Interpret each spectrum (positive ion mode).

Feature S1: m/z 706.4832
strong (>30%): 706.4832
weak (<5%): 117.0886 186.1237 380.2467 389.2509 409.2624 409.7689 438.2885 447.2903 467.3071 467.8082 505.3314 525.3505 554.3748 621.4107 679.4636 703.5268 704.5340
Ion formula probably C40H69NO7P+. This scan alone may not settle the call. Observed at 12.3 min.

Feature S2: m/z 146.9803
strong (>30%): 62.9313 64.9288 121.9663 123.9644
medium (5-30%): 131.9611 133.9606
Reads as inorganic or metal-containing ion. Observed at 11.5 min.

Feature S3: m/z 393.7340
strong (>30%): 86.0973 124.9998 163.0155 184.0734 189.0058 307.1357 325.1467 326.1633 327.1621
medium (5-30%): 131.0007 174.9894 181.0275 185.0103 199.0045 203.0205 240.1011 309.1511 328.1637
By mass alone: 86.0973 C5H12N+. Observed at 13.2 min.

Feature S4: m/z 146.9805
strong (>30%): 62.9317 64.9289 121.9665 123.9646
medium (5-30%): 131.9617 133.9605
Reads as inorganic or metal-containing ion. Observed at 12.0 min.

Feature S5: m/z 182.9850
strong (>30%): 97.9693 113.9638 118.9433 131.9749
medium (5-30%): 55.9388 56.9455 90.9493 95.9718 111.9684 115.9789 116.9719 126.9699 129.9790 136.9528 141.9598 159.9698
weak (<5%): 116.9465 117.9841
Reads as inorganic or metal-containing ion. Observed at 13.4 min.

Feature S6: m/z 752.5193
strong (>30%): 146.9814 [C2H5NaO4P+] 547.4722 569.4536 693.4454 [C37H67NaO8P+] 694.4506 752.5190 [C40H76NNaO8P+ precursor]
medium (5-30%): 86.0964 [C5H12N+] 439.2214 [C21H37NaO6P+] 548.4739 570.4577 571.4599 695.4536
weak (<5%): 164.9919 [C2H7NaO5P+] 237.2215
Ion formula probably C40H76NNaO8P+. Observed at 13.1 min.

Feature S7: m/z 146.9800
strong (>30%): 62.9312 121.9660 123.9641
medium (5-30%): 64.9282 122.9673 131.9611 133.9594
Reads as inorganic or metal-containing ion. Observed at 12.6 min.

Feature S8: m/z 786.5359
strong (>30%): 124.0877 125.0832
medium (5-30%): 123.0918 495.2640 551.3266 607.3939 [C31H60O9P+] 608.4031 663.4521 664.4563
weak (<5%): 127.0871 552.3336 [C26H51NO9P+]
Ion formula probably C42H77NO10P+. This scan alone may not settle the call. Observed at 11.9 min.

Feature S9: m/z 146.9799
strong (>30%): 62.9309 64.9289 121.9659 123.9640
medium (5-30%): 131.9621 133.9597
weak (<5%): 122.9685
Reads as inorganic or metal-containing ion. Observed at 13.1 min.

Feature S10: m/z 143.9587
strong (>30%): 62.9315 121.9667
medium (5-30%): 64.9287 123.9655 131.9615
Reads as inorganic or metal-containing ion. Observed at 11.6 min.

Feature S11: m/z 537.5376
strong (>30%): 282.2801 [C18H36NO+]
medium (5-30%): 281.2950 [C18H37N2+] 283.2824 299.3067 [C18H39N2O+] 300.3107 535.3268
weak (<5%): 537.5375 [C34H69N2O2+ precursor]
[M+H]+ of C34H68N2O2; a weak lead is N-[2-(hexadecanoylamino)ethyl]hexadecanamide, CCCCCCCCCCCCCCCC(=O)NCCNC(=O)CCCCCCCCCCCCCCC or something close to it. Observed at 12.0 min.
Ranked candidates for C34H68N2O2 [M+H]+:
N-[2-(hexadecanoylamino)ethyl]hexadecanamide, CCCCCCCCCCCCCCCC(=O)NCCNC(=O)CCCCCCCCCCCCCCC 0.68
something else 0.32

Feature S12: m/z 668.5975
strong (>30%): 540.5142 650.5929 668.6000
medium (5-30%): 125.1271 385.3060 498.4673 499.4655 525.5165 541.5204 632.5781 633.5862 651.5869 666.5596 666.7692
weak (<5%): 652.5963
Reads as inorganic or metal-containing ion. Observed at 12.2 min.

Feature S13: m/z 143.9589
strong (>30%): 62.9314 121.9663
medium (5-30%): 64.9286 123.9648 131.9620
Reads as inorganic or metal-containing ion. Observed at 12.7 min.

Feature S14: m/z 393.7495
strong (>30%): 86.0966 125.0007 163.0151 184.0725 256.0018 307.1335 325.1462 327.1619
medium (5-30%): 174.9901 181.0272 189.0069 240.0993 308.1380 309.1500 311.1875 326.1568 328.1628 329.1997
By mass alone: 86.0966 C5H12N+. Observed at 13.2 min.

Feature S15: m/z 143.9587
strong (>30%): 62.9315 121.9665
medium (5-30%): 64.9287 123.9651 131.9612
Reads as inorganic or metal-containing ion. Observed at 12.2 min.

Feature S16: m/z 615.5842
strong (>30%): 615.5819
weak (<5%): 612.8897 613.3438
Ion formula probably C38H76N2NaO2+. This scan alone may not settle the call. Observed at 11.9 min.

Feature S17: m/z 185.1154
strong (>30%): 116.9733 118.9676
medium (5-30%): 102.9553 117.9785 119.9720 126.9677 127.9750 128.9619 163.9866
Reads as inorganic or metal-containing ion. Observed at 11.6 min.

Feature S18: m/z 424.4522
strong (>30%): 424.4517 [C28H58NO+ precursor]
medium (5-30%): 172.1702 [C10H22NO+]
weak (<5%): 200.1987
Ion formula probably C28H58NO+. Likely class: Fatty Acyls. Observed at 11.5 min.
Ranked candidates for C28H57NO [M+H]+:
N-octadecyldecanamide, CCCCCCCCCCCCCCCCCCNC(=O)CCCCCCCCC 0.35
N-hexadecyldodecanamide, CCCCCCCCCCCCCCCCNC(=O)CCCCCCCCCCC 0.05
7,7-dimethyl-N-octadecyloctanamide, CCCCCCCCCCCCCCCCCCNC(=O)CCCCCC(C)(C)C 0.04
something else 0.56

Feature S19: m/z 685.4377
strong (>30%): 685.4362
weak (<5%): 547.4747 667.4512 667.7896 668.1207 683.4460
The ion is C42H63NaO4P+. This ion alone may not settle the call. Observed at 11.8 min.

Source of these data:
Source given for the study: food metagenome
Instrument: maXis
Method: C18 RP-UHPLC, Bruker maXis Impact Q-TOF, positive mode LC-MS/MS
Material: food and beverage
Extract: ethanol
Study: Global Foodomics dataset 3500
Tags: food
